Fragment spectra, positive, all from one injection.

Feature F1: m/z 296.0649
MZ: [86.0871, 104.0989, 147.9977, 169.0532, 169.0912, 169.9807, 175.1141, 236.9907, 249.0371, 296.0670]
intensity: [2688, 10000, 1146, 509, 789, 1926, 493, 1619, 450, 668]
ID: Tentative composition C8H20KNO6P+. This scan alone may not settle the call. Much of the strong signal is not assigned to this ion. Retention 0.6 min.

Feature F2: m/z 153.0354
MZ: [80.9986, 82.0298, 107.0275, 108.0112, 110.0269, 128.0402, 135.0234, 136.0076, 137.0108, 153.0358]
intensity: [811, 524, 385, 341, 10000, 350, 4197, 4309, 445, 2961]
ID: Neutral losses: NH3 to 136.0076, H2O to 135.0234. No formula scored well. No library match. Retention 0.9 min.

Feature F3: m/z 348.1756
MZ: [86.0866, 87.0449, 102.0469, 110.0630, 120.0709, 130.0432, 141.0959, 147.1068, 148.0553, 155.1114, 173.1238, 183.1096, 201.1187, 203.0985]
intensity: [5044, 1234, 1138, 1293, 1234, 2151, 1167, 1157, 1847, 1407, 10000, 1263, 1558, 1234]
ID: Tentative composition C14H26N3O7+. This scan alone may not settle the call. Much of the strong signal is not assigned to this ion. Retention 1.5 min.

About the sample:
Organism: Kyphosus vaigiensis
Acquired on: maXis
Preparation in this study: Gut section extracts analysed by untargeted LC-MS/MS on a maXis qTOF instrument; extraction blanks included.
Sample: treatment: Gracilaria diet; setting: farmed; material: stomach
Study: Kyphosid gut samples from Kona monodiet trials Feb 2020
Accession: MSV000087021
